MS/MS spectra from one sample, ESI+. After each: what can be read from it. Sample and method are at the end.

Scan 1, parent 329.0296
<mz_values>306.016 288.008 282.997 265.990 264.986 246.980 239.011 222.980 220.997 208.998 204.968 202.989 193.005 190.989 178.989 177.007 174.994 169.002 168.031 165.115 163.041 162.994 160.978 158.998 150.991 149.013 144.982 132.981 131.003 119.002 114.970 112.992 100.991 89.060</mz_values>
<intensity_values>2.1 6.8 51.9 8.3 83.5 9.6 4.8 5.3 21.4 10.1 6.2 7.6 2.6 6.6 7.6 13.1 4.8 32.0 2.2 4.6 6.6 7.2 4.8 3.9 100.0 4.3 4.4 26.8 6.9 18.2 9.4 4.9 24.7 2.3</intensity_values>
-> Reads as calcium adduct ion (CaC10H13N2O8+). Eluted at 1.6 min.

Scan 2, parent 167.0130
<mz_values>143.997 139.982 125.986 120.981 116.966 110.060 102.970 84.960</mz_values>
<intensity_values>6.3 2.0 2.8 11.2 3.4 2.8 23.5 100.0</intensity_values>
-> Likely inorganic or metal-containing ion. Eluted at 1.6 min.

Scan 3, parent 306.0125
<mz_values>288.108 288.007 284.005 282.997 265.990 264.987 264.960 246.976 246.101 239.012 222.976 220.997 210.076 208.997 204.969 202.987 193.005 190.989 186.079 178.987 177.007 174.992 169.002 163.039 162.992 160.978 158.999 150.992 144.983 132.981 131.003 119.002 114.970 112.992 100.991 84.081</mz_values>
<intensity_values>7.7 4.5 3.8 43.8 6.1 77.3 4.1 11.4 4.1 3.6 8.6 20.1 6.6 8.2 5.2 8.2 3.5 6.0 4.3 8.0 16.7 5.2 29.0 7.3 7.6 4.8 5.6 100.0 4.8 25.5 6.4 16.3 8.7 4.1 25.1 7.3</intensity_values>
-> Reads as iron adduct ion (FeC6H15N2O7Na+). Eluted at 1.6 min.

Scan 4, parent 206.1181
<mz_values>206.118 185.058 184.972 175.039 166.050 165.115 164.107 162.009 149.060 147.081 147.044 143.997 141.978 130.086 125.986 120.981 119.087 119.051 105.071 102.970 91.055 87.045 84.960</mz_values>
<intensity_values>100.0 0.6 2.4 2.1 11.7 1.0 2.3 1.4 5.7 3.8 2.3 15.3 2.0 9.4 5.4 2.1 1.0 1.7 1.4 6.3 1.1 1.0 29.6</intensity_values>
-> Reads as calcium adduct ion (CaC6H20N3O2+). Eluted at 1.6 min.

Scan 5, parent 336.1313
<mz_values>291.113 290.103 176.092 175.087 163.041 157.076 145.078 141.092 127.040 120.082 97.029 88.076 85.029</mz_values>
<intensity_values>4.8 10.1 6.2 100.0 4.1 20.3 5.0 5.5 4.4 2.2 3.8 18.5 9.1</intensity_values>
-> Low-mass fragments fit 157.076 C10H9N2+, 88.076 C4H10NO+, 85.029 C4H5O2+. Eluted at 1.6 min.

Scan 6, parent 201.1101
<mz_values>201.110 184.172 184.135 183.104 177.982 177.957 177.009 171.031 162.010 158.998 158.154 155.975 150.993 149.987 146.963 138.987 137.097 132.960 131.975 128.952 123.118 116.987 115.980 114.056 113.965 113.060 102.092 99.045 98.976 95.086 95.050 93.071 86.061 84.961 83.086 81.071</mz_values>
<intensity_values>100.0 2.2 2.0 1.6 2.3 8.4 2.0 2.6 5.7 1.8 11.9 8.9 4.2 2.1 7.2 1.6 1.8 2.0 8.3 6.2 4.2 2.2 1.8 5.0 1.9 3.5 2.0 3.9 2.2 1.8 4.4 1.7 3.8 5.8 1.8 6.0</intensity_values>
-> No annotation. Eluted at 1.6 min.

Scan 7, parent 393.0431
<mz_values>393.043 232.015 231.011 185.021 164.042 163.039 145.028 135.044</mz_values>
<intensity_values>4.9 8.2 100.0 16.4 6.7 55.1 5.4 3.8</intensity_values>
<assignment>"C15H14NaO11+ (precursor)" "" "C6H8NaO8+" "C9H6NaO3+" "" "C9H7O3+" "C9H5O2+" ""</assignment>
-> Tentatively 2-O-Caffeoylhydroxycitric acid, O=C(O)CC(O)(C(=O)O)C(OC(=O)C=Cc1ccc(O)c(O)c1)C(=O)O (C15H14O11, [M+Na]+). Eluted at 1.6 min.
Structure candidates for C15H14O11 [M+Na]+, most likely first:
  2-O-Caffeoylhydroxycitric acid, O=C(O)CC(O)(C(=O)O)C(OC(=O)C=Cc1ccc(O)c(O)c1)C(=O)O: 59%
  other: 41%

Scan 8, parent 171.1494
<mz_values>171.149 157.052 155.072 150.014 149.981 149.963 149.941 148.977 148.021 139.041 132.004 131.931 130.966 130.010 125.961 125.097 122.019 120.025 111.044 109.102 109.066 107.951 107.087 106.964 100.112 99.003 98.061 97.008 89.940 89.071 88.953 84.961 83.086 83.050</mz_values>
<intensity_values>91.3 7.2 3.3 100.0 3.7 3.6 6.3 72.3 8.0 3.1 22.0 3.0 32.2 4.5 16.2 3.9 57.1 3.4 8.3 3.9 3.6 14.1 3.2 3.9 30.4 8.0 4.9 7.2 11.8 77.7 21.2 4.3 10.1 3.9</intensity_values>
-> Best ion formula, uncertain: C9H19N2O+. The call may need more than this one scan. Some main peaks are unassigned, so the spectrum may be mixed. Eluted at 1.6 min.

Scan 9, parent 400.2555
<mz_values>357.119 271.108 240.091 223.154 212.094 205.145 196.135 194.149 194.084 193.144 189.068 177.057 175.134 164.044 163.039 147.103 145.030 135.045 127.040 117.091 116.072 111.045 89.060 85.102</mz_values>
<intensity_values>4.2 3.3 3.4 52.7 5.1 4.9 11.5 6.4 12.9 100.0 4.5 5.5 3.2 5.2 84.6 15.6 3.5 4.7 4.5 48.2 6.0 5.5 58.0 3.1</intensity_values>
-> Low-mass fragments fit 117.091 C6H13O2+, 111.045 C6H7O2+, 89.060 C4H9O2+. Eluted at 1.6 min.

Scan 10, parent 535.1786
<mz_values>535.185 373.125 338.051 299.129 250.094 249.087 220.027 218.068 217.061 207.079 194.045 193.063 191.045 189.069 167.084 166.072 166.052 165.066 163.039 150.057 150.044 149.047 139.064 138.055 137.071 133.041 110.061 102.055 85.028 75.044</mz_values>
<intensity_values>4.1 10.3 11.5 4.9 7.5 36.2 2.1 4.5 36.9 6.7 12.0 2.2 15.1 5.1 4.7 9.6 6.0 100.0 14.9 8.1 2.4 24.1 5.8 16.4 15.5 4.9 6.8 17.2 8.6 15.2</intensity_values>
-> Mass differences fit C6H10O5 to 373.125. Low-mass fragments fit 138.055 C7H8NO2+, 137.071 C7H9N2O+, 102.055 C4H8NO2+, 85.028 C4H5O2+, 75.044 C3H7O2+. Eluted at 1.6 min.

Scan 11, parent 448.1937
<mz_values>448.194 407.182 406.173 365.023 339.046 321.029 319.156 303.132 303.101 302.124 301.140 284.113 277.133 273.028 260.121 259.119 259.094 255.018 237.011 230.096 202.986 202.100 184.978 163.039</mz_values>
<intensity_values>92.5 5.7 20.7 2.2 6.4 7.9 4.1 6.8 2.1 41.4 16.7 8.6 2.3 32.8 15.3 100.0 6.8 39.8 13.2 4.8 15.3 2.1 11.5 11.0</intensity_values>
<assignment>"C19H26N7O6+ (precursor)" "" "C18H24N5O6+ (loss of CH2N2)" "" "" "" "" "" "" "C14H16N5O3+" "" "" "" "C13H7NO6+•" "" "" "" "" "" "" "" "" "" "C9H7O3+"</assignment>
-> Best ion formula, uncertain: C19H26N7O6+. Eluted at 1.6 min.

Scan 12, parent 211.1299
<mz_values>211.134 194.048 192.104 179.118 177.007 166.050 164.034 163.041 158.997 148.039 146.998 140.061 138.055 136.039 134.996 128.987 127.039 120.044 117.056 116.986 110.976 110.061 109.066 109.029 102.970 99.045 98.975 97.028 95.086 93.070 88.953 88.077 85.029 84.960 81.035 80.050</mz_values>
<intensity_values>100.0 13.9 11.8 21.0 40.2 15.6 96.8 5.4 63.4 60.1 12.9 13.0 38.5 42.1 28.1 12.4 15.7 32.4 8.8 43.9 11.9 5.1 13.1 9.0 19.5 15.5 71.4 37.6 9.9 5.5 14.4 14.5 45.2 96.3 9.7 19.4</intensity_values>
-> Unassigned. Eluted at 1.6 min.

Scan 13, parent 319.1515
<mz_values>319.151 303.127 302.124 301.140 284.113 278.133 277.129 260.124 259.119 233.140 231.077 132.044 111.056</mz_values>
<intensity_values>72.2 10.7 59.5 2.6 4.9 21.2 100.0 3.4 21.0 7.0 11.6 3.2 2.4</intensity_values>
<assignment>"C14H19N6O3+ (precursor)" "" "C14H16N5O3+ (loss of NH3)" "" "C14H14N5O2+ (loss of H2O + NH3)" "" "C13H17N4O3+ (loss of CH2N2)" "" "C13H15N4O2+ (loss of CH4N2O)" "C12H17N4O+ (loss of C2H2N2O2)" "C12H11N2O3+ (loss of C2H8N4)" "" ""</assignment>
-> Best ion formula, uncertain: C14H19N6O3+. Eluted at 1.7 min.

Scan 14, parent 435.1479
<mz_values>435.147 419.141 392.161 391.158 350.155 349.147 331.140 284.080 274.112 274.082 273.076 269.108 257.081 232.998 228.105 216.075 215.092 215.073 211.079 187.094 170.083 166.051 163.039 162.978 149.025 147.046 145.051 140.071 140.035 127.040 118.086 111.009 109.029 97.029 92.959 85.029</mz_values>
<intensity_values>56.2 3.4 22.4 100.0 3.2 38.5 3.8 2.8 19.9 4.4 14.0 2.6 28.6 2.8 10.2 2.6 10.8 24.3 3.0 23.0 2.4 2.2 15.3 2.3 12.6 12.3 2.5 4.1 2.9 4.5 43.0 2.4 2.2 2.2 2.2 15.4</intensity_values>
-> Mass differences fit CO2 to 391.158, C3H2O3 to 349.147. Low-mass fragments fit 118.086 C5H12NO2+, 85.029 C4H5O2+. Eluted at 1.7 min.

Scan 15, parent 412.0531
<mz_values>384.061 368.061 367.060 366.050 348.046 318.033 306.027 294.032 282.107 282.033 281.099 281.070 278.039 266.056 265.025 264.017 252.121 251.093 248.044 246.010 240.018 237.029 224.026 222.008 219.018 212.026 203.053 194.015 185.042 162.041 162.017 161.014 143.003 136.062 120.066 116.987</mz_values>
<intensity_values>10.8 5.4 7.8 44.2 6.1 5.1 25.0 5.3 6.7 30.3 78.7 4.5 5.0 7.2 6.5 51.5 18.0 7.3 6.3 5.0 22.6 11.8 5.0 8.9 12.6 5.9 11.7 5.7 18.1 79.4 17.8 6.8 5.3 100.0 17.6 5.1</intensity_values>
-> Low-mass fragments fit 162.041 C6H4N5O+, 136.062 C5H6N5+, 120.066 C4H10NO3+. Eluted at 1.7 min.

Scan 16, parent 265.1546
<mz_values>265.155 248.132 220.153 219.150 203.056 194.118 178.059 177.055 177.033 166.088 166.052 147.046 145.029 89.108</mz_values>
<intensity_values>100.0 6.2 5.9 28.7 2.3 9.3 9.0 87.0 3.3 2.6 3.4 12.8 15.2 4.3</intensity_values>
<assignment>"C14H21N2O3+ (precursor)" "" "" "C13H19N2O+ (loss of CH2O2)" "" "C11H16NO2+ (loss of C3H5NO)" "" "C10H9O3+ feruloyl acylium" "" "" "" "" "C9H5O2+" "C4H13N2+ (piece *NCCCCN)"</assignment>
-> Likely Feruloylputrescine, COc1cc(C=CC(=O)NCCCCN)ccc1O (C14H20N2O3, [M+H]+). Class: Cinnamic acids and derivatives. Eluted at 1.7 min.
Structure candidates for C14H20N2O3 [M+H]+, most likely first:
  Feruloylputrescine, COc1cc(C=CC(=O)NCCCCN)ccc1O: 75%
  other: 25%

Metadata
Organism or sample type: Zea mays
MS platform: Q-Exactive
Preparation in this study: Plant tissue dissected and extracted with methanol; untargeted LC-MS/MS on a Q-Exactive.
Treatment: untreated control
Material: corn plant tissue
Extract: methanol
Data set: Corn-Bacillus Interaction V
